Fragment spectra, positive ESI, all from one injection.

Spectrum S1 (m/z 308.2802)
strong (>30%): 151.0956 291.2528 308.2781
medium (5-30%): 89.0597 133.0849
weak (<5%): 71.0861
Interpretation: Tentative composition C16H38NO4+. Estimated probability 0.69. Elutes at 72 s.
Structure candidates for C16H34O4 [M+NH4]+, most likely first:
2-[2-(2-decoxyethoxy)ethoxy]ethanol, CCCCCCCCCCOCCOCCOCCO 0.20
2-[2-[2-(3-methylnonoxy)ethoxy]ethoxy]ethanol, CCCCCCC(C)CCOCCOCCOCCO 0.04
2-[2-[2-(8-methylnonoxy)ethoxy]ethoxy]ethanol, CC(C)CCCCCCCOCCOCCOCCO 0.04
2-[2-[2-(2-methylnonoxy)ethoxy]ethoxy]ethanol, CCCCCCCC(C)COCCOCCOCCO 0.03
not listed 0.69
Assigned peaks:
308.2781 C16H38NO4+ precursor
291.2528 C16H35O4+ loss of NH3
151.0956 C6H15O4+
71.0861 C5H11+

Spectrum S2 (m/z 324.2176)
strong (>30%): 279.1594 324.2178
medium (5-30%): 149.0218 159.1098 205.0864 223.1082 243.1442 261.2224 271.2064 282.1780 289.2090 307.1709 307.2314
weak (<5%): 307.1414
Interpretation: Tentative composition C18H30NO4+. This scan alone may not settle the call. Elutes at 66 s.

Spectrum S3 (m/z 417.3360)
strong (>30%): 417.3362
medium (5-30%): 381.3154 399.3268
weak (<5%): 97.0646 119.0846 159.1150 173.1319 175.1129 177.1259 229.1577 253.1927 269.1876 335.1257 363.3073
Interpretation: Ion C27H45O3+, likely [M+H]+ of C27H44O3; structure open. Class: Steroids and steroid derivatives. Estimated probability 0.81. Elutes at 70 s.
Structure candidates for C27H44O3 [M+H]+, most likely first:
7alpha,26-dihydroxycholest-4-en-3-one, CC(CO)CCCC(C)C1CCC2C3C(O)CC4=CC(=O)CCC4(C)C3CCC12C 0.44
7alpha,24-dihydroxycholest-4-en-3-one, CC(C)C(O)CCC(C)C1CCC2C3C(O)CC4=CC(=O)CCC4(C)C3CCC12C 0.05
Secalciferol, C=C1CCC(O)CC1=CC=C1CCCC2(C)C1CCC2C(C)CCC(O)C(C)(C)O 0.05
epoxy-7alpha-hydroxycholesterol, CC(CCC1OC1(C)C)C1CCC2C3C(O)C=C4CC(O)CCC4(C)C3CCC12C 0.04
CC(CO)CCCC(C)C1CCC2C3CCC4=CC(=O)CCC4(C)C3CC(O)C12C (in silico) 0.03
not listed 0.39
Assigned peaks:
417.3362 C27H45O3+ precursor
399.3268 C27H43O2+ loss of H2O
381.3154 C27H41O+ loss of 2 H2O
229.1577 C16H21O+
173.1319 C13H17+
119.0846 C9H11+
97.0646 C6H9O+

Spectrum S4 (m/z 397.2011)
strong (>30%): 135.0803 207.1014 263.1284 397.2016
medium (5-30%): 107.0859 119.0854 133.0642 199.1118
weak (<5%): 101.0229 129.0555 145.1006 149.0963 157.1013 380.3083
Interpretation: Tentative composition C24H29O5+. Estimated probability 0.58. Elutes at 67 s.
Structure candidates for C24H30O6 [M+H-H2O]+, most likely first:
Dimethyldibenzylidene sorbitol, Cc1ccc(C2OC3COC(c4ccc(C)c(C)c4)OC3C(C(O)CO)O2)cc1C 0.10
Cc1cc(C)cc(C2OC3COC(c4cc(C)cc(C)c4)OC3C(C(O)CO)O2)c1 0.03
not listed 0.87
Assigned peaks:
397.2016 C24H29O5+ precursor
263.1284 C15H19O4+
207.1014 C12H15O3+
199.1118 C14H15O+
157.1013 C12H13+
149.0963 C10H13O+
145.1006 C11H13+
135.0803 C9H11O+
133.0642 C9H9O+
129.0555 C6H9O3+
119.0854 C9H11+
107.0859 C8H11+
101.0229 C4H5O3+

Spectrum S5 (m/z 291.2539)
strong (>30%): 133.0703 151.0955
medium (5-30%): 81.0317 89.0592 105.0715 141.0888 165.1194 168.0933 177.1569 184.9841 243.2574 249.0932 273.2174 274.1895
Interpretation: Tentative composition C16H35O4+. Estimated probability 0.56. Elutes at 71 s.
Structure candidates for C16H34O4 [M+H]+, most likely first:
2-[2-(2-decoxyethoxy)ethoxy]ethanol, CCCCCCCCCCOCCOCCOCCO 0.39
not listed 0.61
Assigned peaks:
151.0955 C6H15O4+

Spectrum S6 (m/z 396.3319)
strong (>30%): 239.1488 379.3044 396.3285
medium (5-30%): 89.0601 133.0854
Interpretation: Mass differences fit NH3 to 379.3044. By mass alone: 89.0601 C4H9O2+. Elutes at 69 s.

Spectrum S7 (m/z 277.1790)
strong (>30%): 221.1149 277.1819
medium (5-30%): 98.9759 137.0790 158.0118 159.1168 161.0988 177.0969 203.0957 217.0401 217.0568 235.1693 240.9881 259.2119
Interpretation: Mass differences fit C2H2O to 235.1693. By mass alone: 159.1168 C12H15+. Elutes at 61 s.

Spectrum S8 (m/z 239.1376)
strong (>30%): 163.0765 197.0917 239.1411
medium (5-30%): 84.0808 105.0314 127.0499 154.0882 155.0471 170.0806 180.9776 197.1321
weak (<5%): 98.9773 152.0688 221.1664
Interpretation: Mass differences fit C3H6 to 197.0917. By mass alone: 127.0499 C5H7N2O2+, 84.0808 C5H10N+. Possible markers: 84.0808 (lysine or pipecolate immonium). Elutes at 68 s.

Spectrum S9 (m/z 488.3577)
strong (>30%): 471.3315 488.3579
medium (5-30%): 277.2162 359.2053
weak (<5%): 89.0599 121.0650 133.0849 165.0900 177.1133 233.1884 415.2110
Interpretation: [M+NH4]+ of C26H46O7, probably CC(C)(C)CC(C)(C)c1ccc(OCCOCCOCCOCCOCCOCCO)cc1. Class: Benzene and substituted derivatives. Estimated probability 0.78. Elutes at 67 s.
Structure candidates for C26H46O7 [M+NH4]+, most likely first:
CC(C)(C)CC(C)(C)c1ccc(OCCOCCOCCOCCOCCOCCO)cc1 0.78
not listed 0.22
Assigned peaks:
488.3579 C26H50NO7+ precursor
471.3315 C26H47O7+ loss of NH3
359.2053 C18H31O7+ (*c1ccc(OCCOCCOCCOCCOCCOCCO)cc1)
233.1884 C16H25O+ (*CCOc1ccc(C(C)(C)CC(C)(C)C)cc1)
165.0900 C10H13O2+
121.0650 C8H9O+

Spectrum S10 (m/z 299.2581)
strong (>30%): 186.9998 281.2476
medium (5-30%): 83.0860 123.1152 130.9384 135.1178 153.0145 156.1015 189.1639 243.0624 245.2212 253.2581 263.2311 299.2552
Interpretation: Ion C18H35O3+, likely [M+H]+ of C18H34O3; structure open. Class: Fatty Acyls. This scan alone may not settle the call. Estimated probability 0.73. Elutes at 63 s.
Structure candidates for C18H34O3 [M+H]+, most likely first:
FA 18:1+1O, CCCCCCCCC1OC1CCCCCCCC(=O)O 0.30
10-Oxooctadecanoic acid, CCCCCCCCC(=O)CCCCCCCCC(=O)O 0.08
not listed 0.62
Assigned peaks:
299.2552 C18H35O3+ precursor
281.2476 C18H33O2+ loss of H2O
83.0860 C6H11+

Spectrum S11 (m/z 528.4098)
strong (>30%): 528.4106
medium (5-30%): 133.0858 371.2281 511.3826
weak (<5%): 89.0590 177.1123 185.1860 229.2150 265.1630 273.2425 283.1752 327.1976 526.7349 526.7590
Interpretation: [M+NH4]+ of C26H54O9; a weak lead is CCCCCCCCCCOCCOCCOCCOCCOCCOCCOCCOCCO or something close to it. Class: Organooxygen compounds. Estimated probability 0.56. Elutes at 64 s.
Structure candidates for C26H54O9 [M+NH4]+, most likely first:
CCCCCCCCCCOCCOCCOCCOCCOCCOCCOCCOCCO 0.56
CC(C)CCCCCCCOCCOCCOCCOCCOCCOCCOCCOCCO 0.04
CCCCCC(CCC)COCCOCCOCCOCCOCCOCCOCCOCCO 0.04
not listed 0.36
Assigned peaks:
528.4106 C26H58NO9+ precursor
511.3826 C26H55O9+ loss of NH3
371.2281 C16H35O9+
283.1752 C12H27O7+
273.2425 C16H33O3+
265.1630 C12H25O6+
229.2150 C14H29O2+
177.1123 C8H17O4+
133.0858 C6H13O3+
89.0590 C4H9O2+

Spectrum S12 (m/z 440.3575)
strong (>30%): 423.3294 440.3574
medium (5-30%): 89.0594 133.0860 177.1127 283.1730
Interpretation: [M+NH4]+ of C22H46O7; a weak lead is CCCCCCCCCCOCCOCCOCCOCCOCCOCCO or something close to it. Class: Organooxygen compounds. Estimated probability 0.60. Elutes at 70 s.
Structure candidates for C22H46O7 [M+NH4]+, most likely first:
CCCCCCCCCCOCCOCCOCCOCCOCCOCCO 0.60
CC(C)CCCCCCCOCCOCCOCCOCCOCCOCCO 0.05
CCCCCC(CCC)COCCOCCOCCOCCOCCOCCO 0.03
not listed 0.32
Assigned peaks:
440.3574 C22H50NO7+ precursor
423.3294 C22H47O7+ loss of NH3
177.1127 C8H17O4+
133.0860 C6H13O3+
89.0594 C4H9O2+

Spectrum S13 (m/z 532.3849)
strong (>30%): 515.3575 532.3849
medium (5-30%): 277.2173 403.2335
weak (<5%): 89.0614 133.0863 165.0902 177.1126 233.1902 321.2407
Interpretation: [M+NH4]+ of C28H50O8, probably CC(C)(C)CC(C)(C)c1ccc(OCCOCCOCCOCCOCCOCCOCCO)cc1. Class: Benzene and substituted derivatives. Estimated probability 0.73. Elutes at 64 s.
Structure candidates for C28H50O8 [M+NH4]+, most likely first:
CC(C)(C)CC(C)(C)c1ccc(OCCOCCOCCOCCOCCOCCOCCO)cc1 0.73
CCCCCC(C)(C)c1ccc(OCCOCCOCCOCCOCCOCCOCCO)cc1 0.03
not listed 0.24
Assigned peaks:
532.3849 C28H54NO8+ precursor
515.3575 C28H51O8+ loss of NH3
403.2335 C20H35O8+ (*c1ccc(OCCOCCOCCOCCOCCOCCOCCO)cc1)
277.2173 C18H29O2+ (*CCOCCOc1ccc(C(C)(C)CC(C)(C)C)cc1)
233.1902 C16H25O+ (*CCOc1ccc(C(C)(C)CC(C)(C)C)cc1)
165.0902 C10H13O2+

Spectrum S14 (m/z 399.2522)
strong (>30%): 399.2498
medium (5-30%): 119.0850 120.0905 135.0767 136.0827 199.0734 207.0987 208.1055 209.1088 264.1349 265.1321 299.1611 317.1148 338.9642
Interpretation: Tentative composition C18H40O7P+. This scan alone may not settle the call. Elutes at 72 s.

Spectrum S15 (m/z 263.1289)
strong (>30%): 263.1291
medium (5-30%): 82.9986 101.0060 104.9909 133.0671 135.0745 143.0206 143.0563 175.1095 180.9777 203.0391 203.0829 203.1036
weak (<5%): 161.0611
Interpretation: Tentative composition C15H19O4+. This scan alone may not settle the call. Elutes at 71 s.

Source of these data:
Species: Homo sapiens
Study design: Lipidomics of HuH-7_Lok liver cell lines with stable overexpression or shRNA knockdown of NAFLD-associated genes such as PNPLA3, GCKR, PPP1R3B and TM6SF2. All cells were loaded with oleate-BSA before collection. The design compares modified lines with vector or non-targeting controls.
Sample: genotype: vector control; material: HuH-7_Lok liver cell line cells; medium: delipidated serum DMEM; treatment: BSA-oleate; dose: 200 µM oleate for 24 h; strain: HuH-7_Lok
Dataset: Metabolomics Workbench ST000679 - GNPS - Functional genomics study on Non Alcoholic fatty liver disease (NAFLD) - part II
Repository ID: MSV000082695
